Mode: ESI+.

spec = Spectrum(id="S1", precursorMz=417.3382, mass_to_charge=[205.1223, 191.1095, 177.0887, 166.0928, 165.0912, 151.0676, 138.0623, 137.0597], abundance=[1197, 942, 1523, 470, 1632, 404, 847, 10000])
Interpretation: Ion C27H45O3+, likely [M+H]+ of C27H44O3; structure open. Estimated probability 0.79. Eluted at 559 s.

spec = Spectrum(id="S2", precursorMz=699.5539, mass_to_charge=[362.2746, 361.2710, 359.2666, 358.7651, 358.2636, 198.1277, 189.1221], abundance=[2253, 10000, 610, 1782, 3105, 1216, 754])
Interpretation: Best ion formula, uncertain: C42H76NaO6+. Estimated probability 0.58. Eluted at 570 s.

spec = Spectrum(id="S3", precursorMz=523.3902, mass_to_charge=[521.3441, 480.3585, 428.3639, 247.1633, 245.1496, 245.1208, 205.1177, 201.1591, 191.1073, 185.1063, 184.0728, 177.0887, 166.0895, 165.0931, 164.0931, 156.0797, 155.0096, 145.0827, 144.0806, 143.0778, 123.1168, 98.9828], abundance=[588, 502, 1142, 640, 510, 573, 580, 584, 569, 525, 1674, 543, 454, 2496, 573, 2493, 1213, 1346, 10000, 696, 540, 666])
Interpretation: By mass alone: 144.0806 C10H10N+, 123.1168 C9H15+. Formula: undetermined. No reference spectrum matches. Eluted at 576 s.

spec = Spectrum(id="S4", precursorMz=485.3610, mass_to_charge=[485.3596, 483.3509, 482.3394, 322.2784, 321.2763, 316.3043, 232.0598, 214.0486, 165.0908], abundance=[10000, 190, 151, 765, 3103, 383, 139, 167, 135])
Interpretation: Best ion formula, uncertain: C29H50NaO4+. Another ion of the same compound would help confirm this. Estimated probability 0.62. Eluted at 558 s.

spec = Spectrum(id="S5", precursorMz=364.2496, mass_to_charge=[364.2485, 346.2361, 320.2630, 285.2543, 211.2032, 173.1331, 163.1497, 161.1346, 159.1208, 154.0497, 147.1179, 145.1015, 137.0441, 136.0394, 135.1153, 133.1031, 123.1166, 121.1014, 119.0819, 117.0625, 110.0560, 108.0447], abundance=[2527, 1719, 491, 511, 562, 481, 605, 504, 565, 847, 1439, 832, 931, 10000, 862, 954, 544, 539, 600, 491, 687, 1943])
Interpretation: Ion C21H34NO4+, likely [M+H]+ of C21H33NO4; structure open. Estimated probability 0.78. Eluted at 577 s.

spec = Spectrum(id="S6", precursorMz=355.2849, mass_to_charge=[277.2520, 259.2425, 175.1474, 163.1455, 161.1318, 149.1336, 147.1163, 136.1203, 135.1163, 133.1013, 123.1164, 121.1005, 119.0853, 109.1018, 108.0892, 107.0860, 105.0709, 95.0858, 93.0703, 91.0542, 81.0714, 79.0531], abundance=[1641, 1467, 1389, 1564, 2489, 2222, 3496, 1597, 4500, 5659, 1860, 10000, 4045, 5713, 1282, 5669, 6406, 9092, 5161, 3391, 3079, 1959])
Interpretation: Ion C21H39O4+, likely [M+H]+ of C21H38O4; structure open. Estimated probability 0.72. Eluted at 566 s.

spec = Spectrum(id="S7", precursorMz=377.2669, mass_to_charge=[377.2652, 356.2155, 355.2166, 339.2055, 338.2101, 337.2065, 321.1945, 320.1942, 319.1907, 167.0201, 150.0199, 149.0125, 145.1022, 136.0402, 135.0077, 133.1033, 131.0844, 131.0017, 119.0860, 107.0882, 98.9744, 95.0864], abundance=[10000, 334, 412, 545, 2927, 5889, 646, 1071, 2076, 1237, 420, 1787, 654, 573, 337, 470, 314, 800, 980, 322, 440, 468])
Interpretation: The ion is C21H38NaO4+. Another ion of the same compound would help confirm this. Eluted at 582 s.

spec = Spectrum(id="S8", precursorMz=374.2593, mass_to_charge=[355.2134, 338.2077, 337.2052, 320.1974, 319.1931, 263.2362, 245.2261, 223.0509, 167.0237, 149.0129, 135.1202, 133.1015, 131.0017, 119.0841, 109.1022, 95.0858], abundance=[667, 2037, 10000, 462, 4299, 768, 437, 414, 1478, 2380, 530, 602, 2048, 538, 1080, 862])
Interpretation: By mass alone: 133.1015 C10H13+, 95.0858 C7H11+. Formula: undetermined. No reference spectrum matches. Eluted at 583 s.

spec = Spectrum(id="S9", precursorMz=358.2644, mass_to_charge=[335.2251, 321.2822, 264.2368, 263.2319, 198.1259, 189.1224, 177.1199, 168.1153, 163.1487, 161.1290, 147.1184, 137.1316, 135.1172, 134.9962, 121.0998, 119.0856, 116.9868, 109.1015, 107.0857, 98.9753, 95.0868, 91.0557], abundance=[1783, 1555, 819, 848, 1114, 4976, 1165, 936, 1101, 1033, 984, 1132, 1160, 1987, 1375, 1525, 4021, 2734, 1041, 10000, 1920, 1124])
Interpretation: By mass alone: 135.1172 C10H15+, 119.0856 C9H11+, 109.1015 C8H13+. Formula: undetermined. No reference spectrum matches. Eluted at 571 s.

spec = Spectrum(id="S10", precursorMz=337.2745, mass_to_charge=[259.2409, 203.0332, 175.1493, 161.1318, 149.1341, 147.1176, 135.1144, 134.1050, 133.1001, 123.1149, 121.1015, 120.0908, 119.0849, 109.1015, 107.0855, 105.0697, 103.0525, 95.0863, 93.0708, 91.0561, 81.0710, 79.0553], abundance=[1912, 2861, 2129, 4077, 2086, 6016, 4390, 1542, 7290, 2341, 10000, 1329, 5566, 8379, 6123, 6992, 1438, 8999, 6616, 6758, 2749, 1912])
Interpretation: The ion is C21H37O3+. A better scan would help confirm this. Estimated probability 0.96. Eluted at 565 s.
Chance of each structure: 4% 18-oxononadeca-9,11-dien-7-yl acetate, CCCCCCC(CC=CC=CCCCCCC(C)=O)OC(C)=O as [M+H]+; 4% C=CCCCCCCCC(O)C1CC(OC(C)=O)C(CCCCC)O1 as [M+H-H2O]+; 3% C=CCCCCCCCC(OC(C)=O)C1CC(O)C(CCCCC)O1 as [M+H-H2O]+; 89% other

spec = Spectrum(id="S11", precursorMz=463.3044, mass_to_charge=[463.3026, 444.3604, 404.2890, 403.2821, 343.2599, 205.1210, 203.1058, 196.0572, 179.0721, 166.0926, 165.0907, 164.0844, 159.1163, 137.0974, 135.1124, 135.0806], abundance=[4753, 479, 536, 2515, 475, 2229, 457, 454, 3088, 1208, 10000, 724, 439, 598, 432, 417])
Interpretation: Precursor loses C2H4O2 to 403.2821. Best ion formula, uncertain: C27H43O6+. A better scan would help confirm this. Estimated probability 0.71. Eluted at 572 s.

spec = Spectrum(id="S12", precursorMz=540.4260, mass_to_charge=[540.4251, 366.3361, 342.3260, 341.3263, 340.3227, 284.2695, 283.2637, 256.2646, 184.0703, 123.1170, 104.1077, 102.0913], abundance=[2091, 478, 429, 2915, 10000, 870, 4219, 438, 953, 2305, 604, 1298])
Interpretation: Ion C31H58NO6+, likely [M+H]+ of C31H57NO6; structure open. Likely class: Fatty Acyls. Estimated probability 0.79. Eluted at 561 s.
Chance of each structure for C31H57NO6 [M+H]+: 23% CCCCCCCCCCCCCCCC(=O)OCCN1C(C)(C)CC(OC(=O)CCC(=O)O)CC1(C)C (in silico); 77% other

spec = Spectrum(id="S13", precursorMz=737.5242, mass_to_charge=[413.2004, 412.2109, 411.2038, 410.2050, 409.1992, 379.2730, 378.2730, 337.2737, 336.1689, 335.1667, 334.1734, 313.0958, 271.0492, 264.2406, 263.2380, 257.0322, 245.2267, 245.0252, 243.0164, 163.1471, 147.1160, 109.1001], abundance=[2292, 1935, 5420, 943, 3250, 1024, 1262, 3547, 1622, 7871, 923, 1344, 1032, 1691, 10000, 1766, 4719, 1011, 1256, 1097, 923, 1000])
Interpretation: Formula: undetermined. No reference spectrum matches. Eluted at 584 s.

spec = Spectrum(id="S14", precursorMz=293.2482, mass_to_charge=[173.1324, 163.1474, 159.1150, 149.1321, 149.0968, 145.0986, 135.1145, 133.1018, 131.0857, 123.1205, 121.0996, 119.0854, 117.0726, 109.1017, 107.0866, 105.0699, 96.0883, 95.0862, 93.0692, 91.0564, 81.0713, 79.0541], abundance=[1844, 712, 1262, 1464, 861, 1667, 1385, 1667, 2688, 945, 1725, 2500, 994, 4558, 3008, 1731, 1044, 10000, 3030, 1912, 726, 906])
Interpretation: Ion C19H33O2+, likely [M+H]+ of C19H32O2; structure open. Likely class: Fatty Acyls. Estimated probability 0.81. Eluted at 560 s.

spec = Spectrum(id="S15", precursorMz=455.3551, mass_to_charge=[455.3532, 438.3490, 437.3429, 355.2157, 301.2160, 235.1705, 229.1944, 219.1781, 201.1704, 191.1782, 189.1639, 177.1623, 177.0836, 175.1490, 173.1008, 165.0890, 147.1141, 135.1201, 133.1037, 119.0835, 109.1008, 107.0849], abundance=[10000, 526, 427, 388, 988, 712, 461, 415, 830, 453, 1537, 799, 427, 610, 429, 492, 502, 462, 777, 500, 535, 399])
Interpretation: Precursor loses H2O to 437.3429. Best ion formula, uncertain: C30H47O3+. Eluted at 553 s.

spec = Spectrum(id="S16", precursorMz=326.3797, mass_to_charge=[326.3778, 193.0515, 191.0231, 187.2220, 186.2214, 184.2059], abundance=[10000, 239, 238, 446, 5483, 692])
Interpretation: Tentatively Didecyl-dimethylammonium, CCCCCCCCCC[N+](C)(C)CCCCCCCCCC or a related isomer (C22H48N, [M]+). Likely class: Organonitrogen compounds. A better scan would help confirm this. Estimated probability 0.58. Eluted at 573 s.
Chance of each structure for C22H48N [M]+: 58% Didecyl-dimethylammonium, CCCCCCCCCC[N+](C)(C)CCCCCCCCCC; 42% other

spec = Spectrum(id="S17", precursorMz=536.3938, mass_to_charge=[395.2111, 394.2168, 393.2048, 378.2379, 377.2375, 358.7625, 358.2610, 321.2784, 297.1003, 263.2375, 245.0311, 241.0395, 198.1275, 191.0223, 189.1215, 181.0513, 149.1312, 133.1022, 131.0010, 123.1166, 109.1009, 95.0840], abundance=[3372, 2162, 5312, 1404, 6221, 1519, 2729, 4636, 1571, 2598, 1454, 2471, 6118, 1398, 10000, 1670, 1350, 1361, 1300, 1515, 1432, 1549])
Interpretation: By mass alone: 123.1166 C9H15+, 109.1009 C8H13+. Formula: undetermined. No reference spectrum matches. Eluted at 570 s.

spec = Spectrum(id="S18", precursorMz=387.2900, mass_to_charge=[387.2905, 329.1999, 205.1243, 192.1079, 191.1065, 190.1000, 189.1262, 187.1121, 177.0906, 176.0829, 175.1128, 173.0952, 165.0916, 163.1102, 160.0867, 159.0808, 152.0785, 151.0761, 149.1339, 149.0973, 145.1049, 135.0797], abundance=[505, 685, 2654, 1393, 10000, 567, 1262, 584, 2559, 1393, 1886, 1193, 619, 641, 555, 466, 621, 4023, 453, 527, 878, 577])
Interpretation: Best ion formula, uncertain: C25H39O3+. Estimated probability 0.78. Eluted at 578 s.
Chance of each structure: 11% 11'-Carboxy-gamma-chromanol, Cc1c(O)cc2c(c1C)OC(C)(CCCC(C)CCCC(C)CCC(=O)O)CC2 as [M+H-H2O]+; 10% CCCCCCCC=CCC1(C)CCc2c(C)c(OC(C)=O)c(C)c(C)c2O1 as [M+H]+; 6% CC(=O)C(C)CCCC(C)=CCCC1(C)CCc2c(C)c(O)c(C)c(C)c2O1 as [M+H]+; 73% other

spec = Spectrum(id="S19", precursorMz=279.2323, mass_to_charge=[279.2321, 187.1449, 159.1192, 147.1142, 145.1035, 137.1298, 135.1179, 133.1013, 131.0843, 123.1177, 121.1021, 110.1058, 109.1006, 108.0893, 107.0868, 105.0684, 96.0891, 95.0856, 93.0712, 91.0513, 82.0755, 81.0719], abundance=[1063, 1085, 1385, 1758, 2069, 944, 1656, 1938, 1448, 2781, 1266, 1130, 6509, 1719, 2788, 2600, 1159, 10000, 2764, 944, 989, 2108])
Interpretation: The ion is C18H31O2+. A better scan would help confirm this. Estimated probability 0.98. Eluted at 588 s.

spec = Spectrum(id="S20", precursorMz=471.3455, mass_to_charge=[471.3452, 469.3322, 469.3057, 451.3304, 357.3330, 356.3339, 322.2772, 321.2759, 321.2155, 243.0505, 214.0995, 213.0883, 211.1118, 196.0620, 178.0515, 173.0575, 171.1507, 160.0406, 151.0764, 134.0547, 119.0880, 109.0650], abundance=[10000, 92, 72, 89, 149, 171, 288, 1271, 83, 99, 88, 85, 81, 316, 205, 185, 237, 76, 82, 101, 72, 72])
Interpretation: Best ion formula, uncertain: C28H48NaO4+. A better scan would help confirm this. Estimated probability 0.72. Eluted at 566 s.

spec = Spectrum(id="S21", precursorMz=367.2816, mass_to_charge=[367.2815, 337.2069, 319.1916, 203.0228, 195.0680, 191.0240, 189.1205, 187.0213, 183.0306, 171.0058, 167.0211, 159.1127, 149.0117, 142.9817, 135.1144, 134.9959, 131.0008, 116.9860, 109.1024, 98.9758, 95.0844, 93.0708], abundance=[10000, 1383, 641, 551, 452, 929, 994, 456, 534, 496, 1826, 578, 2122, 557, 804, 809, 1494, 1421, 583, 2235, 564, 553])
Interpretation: Formula: undetermined. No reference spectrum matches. Eluted at 571 s.

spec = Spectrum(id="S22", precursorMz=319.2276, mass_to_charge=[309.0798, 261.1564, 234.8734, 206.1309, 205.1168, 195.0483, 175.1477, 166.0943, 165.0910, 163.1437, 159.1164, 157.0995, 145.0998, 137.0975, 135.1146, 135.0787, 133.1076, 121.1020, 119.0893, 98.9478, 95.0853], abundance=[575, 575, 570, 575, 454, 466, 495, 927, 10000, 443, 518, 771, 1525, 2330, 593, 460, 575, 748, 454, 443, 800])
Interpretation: Best ion formula, uncertain: C20H31O3+. This spectrum alone may not be enough to confirm it. Estimated probability 0.64. Eluted at 560 s.

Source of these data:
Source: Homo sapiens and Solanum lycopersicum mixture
Acquired on: maXis
Material: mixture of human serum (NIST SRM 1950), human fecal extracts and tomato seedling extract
Serum percent: 0
Extract: 70/30 methanol/water, SPE Oasis HLB
Dataset: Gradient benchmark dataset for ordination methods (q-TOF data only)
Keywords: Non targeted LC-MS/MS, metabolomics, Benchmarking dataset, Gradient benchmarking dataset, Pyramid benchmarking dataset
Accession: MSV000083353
